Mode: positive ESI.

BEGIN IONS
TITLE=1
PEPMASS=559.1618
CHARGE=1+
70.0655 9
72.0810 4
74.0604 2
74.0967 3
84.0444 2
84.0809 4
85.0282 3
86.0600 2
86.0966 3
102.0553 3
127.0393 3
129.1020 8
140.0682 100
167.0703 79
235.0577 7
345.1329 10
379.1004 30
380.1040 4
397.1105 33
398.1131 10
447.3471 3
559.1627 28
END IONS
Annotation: Neutral losses: C6H10O5 to 397.1105, C6H12O6 to 379.1004. Low-mass fragments fit 70.0655 C4H8N+. Retention 1.4 min.

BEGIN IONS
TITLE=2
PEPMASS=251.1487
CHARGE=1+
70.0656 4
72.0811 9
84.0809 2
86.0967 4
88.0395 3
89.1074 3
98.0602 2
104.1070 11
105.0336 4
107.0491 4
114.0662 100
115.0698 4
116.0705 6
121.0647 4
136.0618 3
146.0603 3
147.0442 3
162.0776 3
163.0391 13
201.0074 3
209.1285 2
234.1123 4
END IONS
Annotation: Low-mass fragments fit 116.0705 C5H10NO2+, 104.1070 C5H14NO+, 72.0811 C4H10N+. Retention 0.8 min.

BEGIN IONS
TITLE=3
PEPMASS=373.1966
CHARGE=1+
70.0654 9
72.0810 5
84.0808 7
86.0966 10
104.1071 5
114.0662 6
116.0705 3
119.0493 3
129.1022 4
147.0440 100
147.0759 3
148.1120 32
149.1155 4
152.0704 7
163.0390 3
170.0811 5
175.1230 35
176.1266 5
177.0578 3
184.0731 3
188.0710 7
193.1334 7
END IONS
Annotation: Low-mass fragments fit 148.1120 C10H14N+, 86.0966 C5H12N+, 84.0808 C5H10N+, 72.0810 C4H10N+, 70.0654 C4H8N+. Retention 0.9 min.

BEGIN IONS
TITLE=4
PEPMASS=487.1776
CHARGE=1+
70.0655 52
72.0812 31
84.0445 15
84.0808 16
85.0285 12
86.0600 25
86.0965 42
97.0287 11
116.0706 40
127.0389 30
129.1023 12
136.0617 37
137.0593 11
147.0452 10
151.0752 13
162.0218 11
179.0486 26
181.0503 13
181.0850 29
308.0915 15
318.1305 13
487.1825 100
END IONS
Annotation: Low-mass fragments fit 116.0706 C5H10NO2+, 97.0287 C5H5O2+, 86.0965 C5H12N+, 86.0600 C4H8NO+, 85.0285 C4H5O2+, 84.0808 C5H10N+, 84.0445 C4H6NO+, 72.0812 C4H10N+, 70.0655 C4H8N+. Retention 1.1 min.

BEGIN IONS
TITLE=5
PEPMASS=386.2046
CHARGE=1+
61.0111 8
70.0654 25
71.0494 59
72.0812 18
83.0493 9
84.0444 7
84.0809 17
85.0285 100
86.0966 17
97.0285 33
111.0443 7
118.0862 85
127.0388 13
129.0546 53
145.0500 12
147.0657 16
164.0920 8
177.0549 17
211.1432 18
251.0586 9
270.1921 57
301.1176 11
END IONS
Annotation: Low-mass fragments fit 118.0862 C5H12NO2+, 111.0443 C6H7O2+, 86.0966 C5H12N+, 85.0285 C4H5O2+, 84.0809 C5H10N+, 84.0444 C4H6NO+, 83.0493 C5H7O+, 72.0812 C4H10N+, 71.0494 C4H7O+, 70.0654 C4H8N+. Retention 0.9 min.

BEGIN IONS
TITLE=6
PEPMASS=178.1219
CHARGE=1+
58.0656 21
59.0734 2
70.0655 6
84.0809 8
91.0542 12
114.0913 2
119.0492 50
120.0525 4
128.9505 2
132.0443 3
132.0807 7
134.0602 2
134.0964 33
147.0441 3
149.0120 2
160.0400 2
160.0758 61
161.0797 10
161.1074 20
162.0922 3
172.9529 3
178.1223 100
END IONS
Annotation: Ion formula C11H16NO+; adduct and structure open. Estimated probability 0.99. Retention 0.6 min.
Candidates for C11H16NO [M]+, with the chance of each: 0.40 (2-formylphenyl)methyl-trimethylazanium, C[N+](C)(C)Cc1ccccc1C=O; 0.23 trimethyl(phenacyl)azanium, C[N+](C)(C)CC(=O)c1ccccc1; 0.37 something else
Annotated peaks: 178.1223 precursor; 162.0922 C10H12NO+ (CH4 lost); 134.0964 C9H12N+ (C2H4O lost); 132.0807 C9H10N+ (C2H6O lost); 119.0492 C8H7O+ (C3H9N lost); 91.0542 C7H7+ (C4H9NO lost); 84.0809 C5H10N+ (C6H6O lost); 70.0655 C4H8N+; 58.0656 C3H8N+

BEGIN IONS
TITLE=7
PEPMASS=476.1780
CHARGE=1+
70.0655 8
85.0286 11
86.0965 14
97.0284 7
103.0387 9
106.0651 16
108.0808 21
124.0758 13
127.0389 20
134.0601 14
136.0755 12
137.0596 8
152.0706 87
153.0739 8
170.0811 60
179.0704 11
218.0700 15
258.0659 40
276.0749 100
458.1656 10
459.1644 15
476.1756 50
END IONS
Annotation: Ion formula C20H30NO12+; adduct and structure open. Estimated probability 1.00. Retention 0.6 min.
Annotated peaks: 476.1756 precursor; 458.1656 C20H28NO11+ (H2O lost); 179.0704 C10H11O3+; 170.0811 C8H12NO3+; 152.0706 C8H10NO2+; 137.0596 C8H9O2+; 136.0755 C8H10NO+; 134.0601 C8H8NO+; 127.0389 C6H7O3+; 124.0758 C7H10NO+; 108.0808 C7H10N+; 106.0651 C7H8N+; 103.0387 C4H7O3+; 97.0284 C5H5O2+; 86.0965 C5H12N+; 85.0286 C4H5O2+; 70.0655 C4H8N+

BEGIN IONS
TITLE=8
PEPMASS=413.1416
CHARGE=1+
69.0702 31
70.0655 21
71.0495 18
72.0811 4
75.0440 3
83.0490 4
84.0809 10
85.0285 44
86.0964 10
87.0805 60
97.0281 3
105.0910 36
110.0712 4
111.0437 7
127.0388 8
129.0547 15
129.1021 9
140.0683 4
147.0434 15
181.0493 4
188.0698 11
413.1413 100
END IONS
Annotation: Ranked ion formulas (unconfirmed): C15H21N6O8+ (97% of fragment height); C14H25N2O12+ (95% of fragment height). Top candidate: [M+H]+ of C15H20N6O8. If C15H21N6O8+: peaks explained: 188.0698 C11H10NO2+, 181.0493 C9H9O4+, 147.0434 C9H7O2+, 129.1021 C6H13N2O+, 129.0547 C6H9O3+, 127.0388 C6H7O3+, 111.0437 C6H7O2+, 110.0712 C5H8N3+, 105.0910 C5H13O2+, 97.0281 C5H5O2+, 87.0805 C5H11O+, 86.0964 C5H12N+, 85.0285 C4H5O2+, 84.0809 C5H10N+, 83.0490 C5H7O+, 75.0440 C3H7O2+, 72.0811 C4H10N+, 71.0495 C4H7O+, 70.0655 C4H8N+, 69.0702 C5H9+. Retention 0.9 min.

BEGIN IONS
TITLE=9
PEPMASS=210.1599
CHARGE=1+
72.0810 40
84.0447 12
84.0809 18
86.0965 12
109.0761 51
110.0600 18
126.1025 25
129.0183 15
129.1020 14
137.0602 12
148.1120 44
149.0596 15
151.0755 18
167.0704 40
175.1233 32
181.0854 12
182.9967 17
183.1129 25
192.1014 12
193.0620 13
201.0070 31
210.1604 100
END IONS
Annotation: Tentative composition C11H20N3O+. Estimated probability 0.54. Retention 0.9 min.
Annotated peaks: 210.1604 precursor; 175.1233 C11H15N2+ (H2O + NH3 lost); 148.1120 C10H14N+ (CH6N2O lost); 129.1020 C6H13N2O+ (C5H7N lost); 126.1025 C6H12N3+ (C5H8O lost); 110.0600 C6H8NO+; 109.0761 C6H9N2+; 86.0965 C5H12N+; 84.0809 C5H10N+; 84.0447 C4H6NO+; 72.0810 C4H10N+

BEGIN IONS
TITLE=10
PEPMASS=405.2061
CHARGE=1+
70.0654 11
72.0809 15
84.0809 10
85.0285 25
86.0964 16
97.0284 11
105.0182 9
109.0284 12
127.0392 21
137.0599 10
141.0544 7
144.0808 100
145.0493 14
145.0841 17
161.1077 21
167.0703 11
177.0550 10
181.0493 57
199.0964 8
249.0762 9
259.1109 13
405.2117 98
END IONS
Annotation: Low-mass fragments fit 161.1077 C10H13N2+, 144.0808 C10H10N+, 127.0392 C6H7O3+, 105.0182 C3H5O4+, 86.0964 C5H12N+, 85.0285 C4H5O2+, 84.0809 C5H10N+, 72.0809 C4H10N+, 70.0654 C4H8N+. Retention 1.3 min.

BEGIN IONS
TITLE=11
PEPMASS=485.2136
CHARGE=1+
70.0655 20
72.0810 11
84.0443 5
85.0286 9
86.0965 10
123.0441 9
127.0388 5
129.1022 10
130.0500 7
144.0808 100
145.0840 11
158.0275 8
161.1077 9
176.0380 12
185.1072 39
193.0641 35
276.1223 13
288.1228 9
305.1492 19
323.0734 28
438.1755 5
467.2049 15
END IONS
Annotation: Neutral losses: H2O to 467.2049, C6H12O6 to 305.1492. Low-mass fragments fit 161.1077 C10H13N2+, 144.0808 C10H10N+, 130.0500 C5H8NO3+, 86.0965 C5H12N+, 85.0286 C4H5O2+, 72.0810 C4H10N+, 70.0655 C4H8N+. Ranked ion formulas (unconfirmed): C23H29N6O6+ (92% of fragment height). Retention 1.3 min.

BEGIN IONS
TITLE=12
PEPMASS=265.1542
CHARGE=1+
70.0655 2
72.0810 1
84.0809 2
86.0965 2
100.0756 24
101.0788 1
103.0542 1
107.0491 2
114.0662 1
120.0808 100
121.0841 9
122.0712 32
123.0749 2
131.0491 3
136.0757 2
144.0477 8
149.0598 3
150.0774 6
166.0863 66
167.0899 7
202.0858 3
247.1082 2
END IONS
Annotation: Tentatively 2-(5-aminopentanoylamino)-3-phenylpropanoic acid, NCCCCC(=O)NC(Cc1ccccc1)C(=O)O or a related isomer (C14H20N2O3, [M+H]+). Class: Carboxylic acids and derivatives. Estimated probability 0.51. Retention 0.5 min.
Candidates for C14H20N2O3 [M+H]+, with the chance of each: 0.24 2-(5-aminopentanoylamino)-3-phenylpropanoic acid, NCCCCC(=O)NC(Cc1ccccc1)C(=O)O; 0.11 2-(4-aminopentanoylamino)-3-phenylpropanoic acid, CC(N)CCC(=O)NC(Cc1ccccc1)C(=O)O; 0.04 2-[(4-amino-2-methylbutanoyl)amino]-3-phenylpropanoic acid, CC(CCN)C(=O)NC(Cc1ccccc1)C(=O)O; 0.61 something else
Annotated peaks: 166.0863 C9H12NO2+ (C5H9NO lost); 120.0808 C8H10N+; 100.0756 C5H10NO+

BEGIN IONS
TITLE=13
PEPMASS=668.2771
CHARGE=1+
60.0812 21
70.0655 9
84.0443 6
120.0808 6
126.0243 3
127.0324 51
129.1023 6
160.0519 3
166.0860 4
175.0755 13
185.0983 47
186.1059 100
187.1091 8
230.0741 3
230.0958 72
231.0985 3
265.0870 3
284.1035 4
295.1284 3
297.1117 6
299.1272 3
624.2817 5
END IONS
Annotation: Low-mass fragments fit 120.0808 C8H10N+, 84.0443 C4H6NO+, 70.0655 C4H8N+, 60.0812 C3H10N+. Retention 1.4 min.

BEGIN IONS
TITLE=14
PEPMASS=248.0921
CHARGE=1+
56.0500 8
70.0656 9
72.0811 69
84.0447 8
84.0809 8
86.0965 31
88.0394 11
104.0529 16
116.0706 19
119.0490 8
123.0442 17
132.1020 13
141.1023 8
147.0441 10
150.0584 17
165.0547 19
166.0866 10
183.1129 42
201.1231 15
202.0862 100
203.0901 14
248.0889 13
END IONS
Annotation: Neutral losses: CH2O2 to 202.0862. Low-mass fragments fit 123.0442 C7H7O2+, 116.0706 C5H10NO2+, 88.0394 C3H6NO2+, 84.0809 C5H10N+, 84.0447 C4H6NO+, 70.0656 C4H8N+, 56.0500 C3H6N+. Retention 0.6 min.

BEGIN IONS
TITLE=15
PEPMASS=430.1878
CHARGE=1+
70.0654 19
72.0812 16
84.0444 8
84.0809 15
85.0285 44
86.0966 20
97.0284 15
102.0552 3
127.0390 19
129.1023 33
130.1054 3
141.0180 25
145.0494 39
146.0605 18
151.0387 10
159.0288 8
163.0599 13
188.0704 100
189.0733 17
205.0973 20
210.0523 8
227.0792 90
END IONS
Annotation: Low-mass fragments fit 86.0966 C5H12N+, 85.0285 C4H5O2+, 84.0809 C5H10N+, 84.0444 C4H6NO+, 72.0812 C4H10N+, 70.0654 C4H8N+. Retention 0.9 min.

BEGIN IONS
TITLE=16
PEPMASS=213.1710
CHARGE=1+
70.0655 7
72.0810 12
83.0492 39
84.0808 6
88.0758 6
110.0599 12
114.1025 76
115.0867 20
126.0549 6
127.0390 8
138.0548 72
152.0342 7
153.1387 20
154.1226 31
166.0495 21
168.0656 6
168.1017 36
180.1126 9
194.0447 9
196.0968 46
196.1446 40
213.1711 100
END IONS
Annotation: Tentative composition C10H21N4O+. Estimated probability 0.54. Retention 1.2 min.
Candidates for C10H20N4O [M+H]+, with the chance of each: 0.07 CC(C)=CC(=O)NCCCCNC(=N)N (in silico); 0.03 CCC=CC(=O)NCCCCNC(=N)N (in silico); 0.03 CC=C(C)C(=O)NCCCCNC(=N)N (in silico); 0.87 something else
Annotated peaks: 213.1711 precursor; 196.1446 C10H18N3O+ (NH3 lost); 154.1226 C9H16NO+ (CH5N3 lost); 153.1387 C9H17N2+ (CH4N2O lost); 115.0867 C5H11N2O+ (C5H10N2 lost); 114.1025 C5H12N3+ (C5H9NO lost); 110.0599 C6H8NO+; 88.0758 C4H10NO+; 84.0808 C5H10N+; 83.0492 C5H7O+; 72.0810 C4H10N+; 70.0655 C4H8N+

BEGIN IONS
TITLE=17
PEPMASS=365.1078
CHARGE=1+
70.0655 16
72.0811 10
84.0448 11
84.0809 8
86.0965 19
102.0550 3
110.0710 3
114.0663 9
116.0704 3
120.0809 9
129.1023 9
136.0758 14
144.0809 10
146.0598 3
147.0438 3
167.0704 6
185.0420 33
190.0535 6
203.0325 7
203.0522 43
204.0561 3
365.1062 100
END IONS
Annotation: Low-mass fragments fit 144.0809 C10H10N+, 120.0809 C8H10N+, 116.0704 C5H10NO2+, 110.0710 C5H8N3+, 102.0550 C4H8NO2+, 86.0965 C5H12N+, 84.0809 C5H10N+, 84.0448 C4H6NO+, 72.0811 C4H10N+, 70.0655 C4H8N+. Retention 1.4 min.

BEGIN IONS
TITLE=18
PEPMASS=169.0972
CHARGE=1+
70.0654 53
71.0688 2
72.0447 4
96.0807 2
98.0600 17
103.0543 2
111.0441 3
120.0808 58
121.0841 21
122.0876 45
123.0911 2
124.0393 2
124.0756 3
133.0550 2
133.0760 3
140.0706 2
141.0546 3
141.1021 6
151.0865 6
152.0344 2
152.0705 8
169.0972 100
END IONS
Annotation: C8H13N2O2+; most likely C8H12N2O2 as [M+H]+. No structure assigned. Retention 0.5 min.

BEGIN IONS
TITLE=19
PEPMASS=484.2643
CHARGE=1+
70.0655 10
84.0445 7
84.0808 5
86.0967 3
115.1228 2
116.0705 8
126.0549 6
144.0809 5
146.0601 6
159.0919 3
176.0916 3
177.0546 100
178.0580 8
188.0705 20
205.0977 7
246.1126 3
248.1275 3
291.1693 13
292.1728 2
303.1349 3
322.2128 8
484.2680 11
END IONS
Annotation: Low-mass fragments fit 116.0705 C5H10NO2+, 84.0445 C4H6NO+, 70.0655 C4H8N+. Ranked ion formulas (unconfirmed): C23H38N3O8+ (94% of fragment height). Retention 0.9 min.

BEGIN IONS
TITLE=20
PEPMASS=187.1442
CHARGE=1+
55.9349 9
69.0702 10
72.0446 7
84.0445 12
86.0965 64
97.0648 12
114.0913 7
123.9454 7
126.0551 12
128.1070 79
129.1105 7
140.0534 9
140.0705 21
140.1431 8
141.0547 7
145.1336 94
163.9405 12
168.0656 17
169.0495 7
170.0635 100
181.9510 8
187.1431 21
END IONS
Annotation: Likely N-(5-acetamidopentyl)acetamide, CC(=O)NCCCCCNC(C)=O (C9H18N2O2, [M+H]+). Class: Carboxylic acids and derivatives. Estimated probability 0.90. Retention 0.8 min.
Candidates for C9H18N2O2 [M+H]+, with the chance of each: 0.90 N-(5-acetamidopentyl)acetamide, CC(=O)NCCCCCNC(C)=O; 0.10 something else
Annotated peaks: 187.1431 precursor; 145.1336 C7H17N2O+ (C2H2O lost); 128.1070 C7H14NO+ from *CCCCCNC(C)=O; 114.0913 C6H12NO+ from *CCCCNC(C)=O; 97.0648 C6H9O+ (C3H10N2O lost); 86.0965 C5H12N+; 84.0445 C4H6NO+; 72.0446 C3H6NO+; 69.0702 C5H9+

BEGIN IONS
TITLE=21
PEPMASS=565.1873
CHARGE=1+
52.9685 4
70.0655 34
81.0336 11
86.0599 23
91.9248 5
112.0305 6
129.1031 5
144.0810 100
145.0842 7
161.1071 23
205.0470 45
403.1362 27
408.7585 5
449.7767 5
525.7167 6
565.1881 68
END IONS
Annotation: Neutral losses: C6H10O5 to 403.1362. Low-mass fragments fit 161.1071 C10H13N2+, 144.0810 C10H10N+, 129.1031 C6H13N2O+, 86.0599 C4H8NO+, 81.0336 C5H5O+, 70.0655 C4H8N+. Retention 1.3 min.

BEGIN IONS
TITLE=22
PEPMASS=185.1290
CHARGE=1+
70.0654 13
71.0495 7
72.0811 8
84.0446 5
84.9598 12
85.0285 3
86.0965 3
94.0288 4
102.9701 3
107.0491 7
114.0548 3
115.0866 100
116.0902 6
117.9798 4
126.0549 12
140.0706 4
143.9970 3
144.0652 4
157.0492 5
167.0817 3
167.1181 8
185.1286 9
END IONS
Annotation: C9H17N2O2+; most likely C9H16N2O2 as [M+H]+. No structure assigned. Estimated probability 0.81. Retention 1.2 min.
Candidates for C9H16N2O2 [M+H]+, with the chance of each: 0.18 N-(2-oxopiperidin-3-yl)butanamide, CCCC(=O)NC1CCCNC1=O; 0.82 something else
Annotated peaks: 185.1286 precursor; 167.1181 C9H15N2O+ (H2O lost); 126.0549 C6H8NO2+ (C3H9N lost); 115.0866 C5H11N2O+ (C4H6O lost); 107.0491 C7H7O+ (C2H10N2O lost); 84.0446 C4H6NO+; 72.0811 C4H10N+; 71.0495 C4H7O+; 70.0654 C4H8N+

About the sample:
Source: Mus musculus
MS platform: Q Exactive
Study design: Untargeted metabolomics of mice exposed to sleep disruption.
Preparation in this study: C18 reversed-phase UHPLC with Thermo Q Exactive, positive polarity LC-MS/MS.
Sample: strain: C57BL/6N; method: C18 reversed-phase UHPLC, positive mode, Q Exactive; treatment: sleep disruption (group not specified)
Project: ONR MouseStudy
Keywords: Sleep disruption
MassIVE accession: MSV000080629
